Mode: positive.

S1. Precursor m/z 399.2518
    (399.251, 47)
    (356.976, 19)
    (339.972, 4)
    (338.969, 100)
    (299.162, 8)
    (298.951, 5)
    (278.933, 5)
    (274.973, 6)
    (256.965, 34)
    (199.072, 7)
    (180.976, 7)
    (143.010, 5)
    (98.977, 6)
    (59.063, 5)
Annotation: Best ion formula, uncertain: C18H40O7P+. Some main peaks are unassigned, so the spectrum may be mixed. RT 6.9 min.

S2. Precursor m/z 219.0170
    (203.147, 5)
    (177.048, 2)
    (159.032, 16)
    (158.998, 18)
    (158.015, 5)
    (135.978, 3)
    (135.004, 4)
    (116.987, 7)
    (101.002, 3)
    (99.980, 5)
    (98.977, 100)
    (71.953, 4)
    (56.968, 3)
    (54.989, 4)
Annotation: Reads as metal adduct ion. RT 7.0 min.

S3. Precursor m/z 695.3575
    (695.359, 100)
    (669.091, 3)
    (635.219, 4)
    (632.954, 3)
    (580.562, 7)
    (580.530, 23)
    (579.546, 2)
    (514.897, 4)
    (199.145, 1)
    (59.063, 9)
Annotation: Best ion formula, uncertain: C35H57N2O8P2+. Another ion of the same compound would help confirm this. RT 2.7 min.

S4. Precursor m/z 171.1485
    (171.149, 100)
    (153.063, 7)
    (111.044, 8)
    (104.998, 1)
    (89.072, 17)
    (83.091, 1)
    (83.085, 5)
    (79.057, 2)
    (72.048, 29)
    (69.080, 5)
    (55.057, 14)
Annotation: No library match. No confident formula. Fragments with one fitting formula: 89.072 C3H9N2O+, 83.085 C6H11+. RT 1.1 min.

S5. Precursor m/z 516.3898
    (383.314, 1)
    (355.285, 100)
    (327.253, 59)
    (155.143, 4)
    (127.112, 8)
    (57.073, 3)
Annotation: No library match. Formula candidates: C28H54NO7+ (93% of fragment height). Assuming C28H54NO7+: fragments: 355.285 C21H39O4+, 327.253 C19H35O4+, 127.112 C8H15O+. RT 4.4 min.

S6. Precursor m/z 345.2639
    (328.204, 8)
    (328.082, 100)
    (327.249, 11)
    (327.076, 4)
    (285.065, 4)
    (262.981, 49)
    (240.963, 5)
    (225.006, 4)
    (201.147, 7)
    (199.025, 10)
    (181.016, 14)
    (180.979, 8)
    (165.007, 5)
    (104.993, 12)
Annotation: Best ion formula, uncertain: C19H37O5+. Some main peaks are unassigned, so the spectrum may be mixed. RT 4.4 min.

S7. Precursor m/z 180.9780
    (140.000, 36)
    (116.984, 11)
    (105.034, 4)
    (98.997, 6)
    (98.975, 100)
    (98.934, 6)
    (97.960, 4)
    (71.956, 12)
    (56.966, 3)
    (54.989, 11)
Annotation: Reads as inorganic or metal-containing ion. RT 4.5 min.

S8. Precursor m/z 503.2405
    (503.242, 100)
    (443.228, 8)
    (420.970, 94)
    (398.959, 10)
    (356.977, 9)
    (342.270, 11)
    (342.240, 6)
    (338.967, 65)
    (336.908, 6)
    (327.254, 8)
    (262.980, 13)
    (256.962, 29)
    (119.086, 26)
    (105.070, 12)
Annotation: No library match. No confident formula. Fragments with one fitting formula: 119.086 C9H11+, 105.070 C8H9+. RT 1.7 min.

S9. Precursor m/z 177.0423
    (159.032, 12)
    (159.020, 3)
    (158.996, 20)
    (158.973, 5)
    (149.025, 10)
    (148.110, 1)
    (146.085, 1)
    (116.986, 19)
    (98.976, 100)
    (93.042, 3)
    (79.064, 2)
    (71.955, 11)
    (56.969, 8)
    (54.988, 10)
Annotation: Reads as metal adduct ion. RT 2.5 min.

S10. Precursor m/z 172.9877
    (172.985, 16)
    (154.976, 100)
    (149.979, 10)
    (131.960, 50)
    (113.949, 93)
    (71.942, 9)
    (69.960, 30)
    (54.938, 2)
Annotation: Reads as inorganic or metal-containing ion. RT 0.9 min.

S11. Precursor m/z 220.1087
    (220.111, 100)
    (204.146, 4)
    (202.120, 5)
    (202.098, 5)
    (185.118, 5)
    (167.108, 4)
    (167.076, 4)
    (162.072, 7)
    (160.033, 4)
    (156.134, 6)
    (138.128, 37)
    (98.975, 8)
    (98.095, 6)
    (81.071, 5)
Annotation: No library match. No confident formula. Mass differences fit H2O to 202.098. Fragments with one fitting formula: 138.128 C9H16N+, 81.071 C6H9+. RT 0.4 min.

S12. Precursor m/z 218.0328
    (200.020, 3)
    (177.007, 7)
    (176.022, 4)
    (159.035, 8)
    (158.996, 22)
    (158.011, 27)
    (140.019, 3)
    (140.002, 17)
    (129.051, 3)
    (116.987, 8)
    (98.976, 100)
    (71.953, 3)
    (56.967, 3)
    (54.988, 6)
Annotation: Likely calcium adduct ion: CaC6H12NO5+. RT 2.3 min.

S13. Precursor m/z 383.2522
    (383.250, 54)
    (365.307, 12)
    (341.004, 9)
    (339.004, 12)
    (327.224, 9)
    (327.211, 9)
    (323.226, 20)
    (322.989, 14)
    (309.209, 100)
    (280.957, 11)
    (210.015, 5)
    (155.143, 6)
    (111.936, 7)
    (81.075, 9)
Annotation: Best ion formula, uncertain: C20H40KO4+. Another ion of the same compound would help confirm this. RT 3.2 min.

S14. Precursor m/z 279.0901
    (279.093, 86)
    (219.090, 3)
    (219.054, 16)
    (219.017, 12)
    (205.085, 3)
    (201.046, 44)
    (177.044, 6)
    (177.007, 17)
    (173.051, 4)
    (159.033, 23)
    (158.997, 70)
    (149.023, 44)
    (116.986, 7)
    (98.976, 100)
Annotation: Reads as metal adduct ion. RT 4.8 min.

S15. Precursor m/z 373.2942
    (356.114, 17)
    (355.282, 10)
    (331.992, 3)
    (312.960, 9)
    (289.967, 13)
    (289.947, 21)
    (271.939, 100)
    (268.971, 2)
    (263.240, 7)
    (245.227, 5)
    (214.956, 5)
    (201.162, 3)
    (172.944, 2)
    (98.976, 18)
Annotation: Best ion formula, uncertain: C21H41O5+. Some main peaks are unassigned, so the spectrum may be mixed. RT 2.6 min.

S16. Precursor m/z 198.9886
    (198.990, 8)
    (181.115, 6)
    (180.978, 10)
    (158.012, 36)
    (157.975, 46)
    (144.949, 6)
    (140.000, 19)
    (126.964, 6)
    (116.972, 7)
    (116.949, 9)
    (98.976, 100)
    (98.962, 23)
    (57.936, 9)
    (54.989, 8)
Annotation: Reads as inorganic or metal-containing ion. RT 1.3 min.

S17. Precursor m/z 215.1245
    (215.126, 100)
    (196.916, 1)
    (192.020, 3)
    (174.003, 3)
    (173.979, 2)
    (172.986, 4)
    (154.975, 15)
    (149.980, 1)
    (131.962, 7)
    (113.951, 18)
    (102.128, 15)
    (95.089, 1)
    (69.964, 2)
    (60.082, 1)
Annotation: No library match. No confident formula. RT 0.4 min.

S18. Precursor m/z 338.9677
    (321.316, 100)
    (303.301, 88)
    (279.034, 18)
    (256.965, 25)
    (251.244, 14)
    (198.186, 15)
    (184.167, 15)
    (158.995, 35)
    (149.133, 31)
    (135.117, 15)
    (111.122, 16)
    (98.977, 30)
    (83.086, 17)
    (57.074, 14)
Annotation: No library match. No confident formula. Fragments with one fitting formula: 135.117 C10H15+, 83.086 C6H11+. RT 4.5 min.

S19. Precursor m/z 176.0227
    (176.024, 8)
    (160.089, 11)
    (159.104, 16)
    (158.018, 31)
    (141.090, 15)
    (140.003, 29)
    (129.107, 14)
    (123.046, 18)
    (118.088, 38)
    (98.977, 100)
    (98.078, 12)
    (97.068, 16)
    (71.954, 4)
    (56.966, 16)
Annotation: Likely calcium adduct ion: CaC4H10NO4+. RT 0.9 min.

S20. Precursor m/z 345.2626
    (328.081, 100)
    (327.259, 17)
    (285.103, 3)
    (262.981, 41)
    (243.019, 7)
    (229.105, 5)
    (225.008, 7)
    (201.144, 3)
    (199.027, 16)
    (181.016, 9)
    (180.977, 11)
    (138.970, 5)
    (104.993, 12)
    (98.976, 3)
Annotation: Best ion formula, uncertain: C19H37O5+. Some main peaks are unassigned, so the spectrum may be mixed. RT 2.6 min.

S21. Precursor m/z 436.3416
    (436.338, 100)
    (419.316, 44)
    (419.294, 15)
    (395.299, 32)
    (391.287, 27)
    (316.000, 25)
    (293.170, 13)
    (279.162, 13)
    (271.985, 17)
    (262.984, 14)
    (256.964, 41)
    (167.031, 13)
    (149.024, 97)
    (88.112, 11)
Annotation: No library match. No confident formula. Mass differences fit NH3 to 419.316. Fragments with one fitting formula: 88.112 C5H14N+. RT 3.5 min.

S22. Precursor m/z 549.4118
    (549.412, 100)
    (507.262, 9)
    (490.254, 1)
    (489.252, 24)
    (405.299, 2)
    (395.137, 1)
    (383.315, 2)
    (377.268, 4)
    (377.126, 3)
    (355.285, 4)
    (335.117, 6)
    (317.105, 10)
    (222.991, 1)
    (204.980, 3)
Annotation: Composition C31H58NaO6+; not identified further. Another ion of the same compound would help confirm this. RT 4.4 min.

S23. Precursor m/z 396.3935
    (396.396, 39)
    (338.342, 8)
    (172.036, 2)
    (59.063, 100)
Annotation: Best ion formula, uncertain: C24H50N3O+. Another ion of the same compound would help confirm this. Some main peaks are unassigned, so the spectrum may be mixed. RT 4.5 min.

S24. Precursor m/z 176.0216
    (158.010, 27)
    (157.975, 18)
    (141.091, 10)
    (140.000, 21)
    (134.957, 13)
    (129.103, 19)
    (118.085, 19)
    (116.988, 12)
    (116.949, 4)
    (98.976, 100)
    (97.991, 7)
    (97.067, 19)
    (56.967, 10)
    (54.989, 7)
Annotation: Likely calcium adduct ion: CaC4H10NO4+. RT 2.6 min.

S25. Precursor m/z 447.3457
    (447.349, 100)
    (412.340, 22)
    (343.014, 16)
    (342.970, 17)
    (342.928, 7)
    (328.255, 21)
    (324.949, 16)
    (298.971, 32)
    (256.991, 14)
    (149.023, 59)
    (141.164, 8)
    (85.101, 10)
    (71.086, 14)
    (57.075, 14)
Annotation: Composition C28H47O4+; not identified further. RT 5.4 min.

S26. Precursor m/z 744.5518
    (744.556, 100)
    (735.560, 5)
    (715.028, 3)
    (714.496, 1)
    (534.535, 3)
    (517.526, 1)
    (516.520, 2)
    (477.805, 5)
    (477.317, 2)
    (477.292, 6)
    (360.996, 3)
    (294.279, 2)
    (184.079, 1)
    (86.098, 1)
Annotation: Best ion formula, uncertain: C41H79NO8P+. RT 6.2 min.

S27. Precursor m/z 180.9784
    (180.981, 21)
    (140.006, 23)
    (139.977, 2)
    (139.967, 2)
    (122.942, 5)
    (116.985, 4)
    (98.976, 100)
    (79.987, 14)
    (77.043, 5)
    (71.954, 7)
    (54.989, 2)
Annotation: Reads as inorganic or metal-containing ion. RT 6.9 min.

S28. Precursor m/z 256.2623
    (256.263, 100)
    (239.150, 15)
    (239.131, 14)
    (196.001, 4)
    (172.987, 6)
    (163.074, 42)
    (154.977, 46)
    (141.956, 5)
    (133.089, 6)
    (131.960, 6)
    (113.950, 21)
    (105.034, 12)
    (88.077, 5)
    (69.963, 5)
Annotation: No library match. No confident formula. RT 2.5 min.

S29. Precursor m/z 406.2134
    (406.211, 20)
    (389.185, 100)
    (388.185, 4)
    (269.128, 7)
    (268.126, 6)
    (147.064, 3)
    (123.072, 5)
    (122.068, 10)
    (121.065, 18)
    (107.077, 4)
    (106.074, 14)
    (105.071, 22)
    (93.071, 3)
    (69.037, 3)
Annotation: Best ion formula, uncertain: C22H30NO6+. What was isolated is the M+2 isotope of that ion. RT 0.5 min.

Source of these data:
Sample: run type: standard; method: positive mode; material: lipid standards
Project: Metabolomics Workbench ST000699 - GNPS - Human vitreous amino acid & lipid analysis
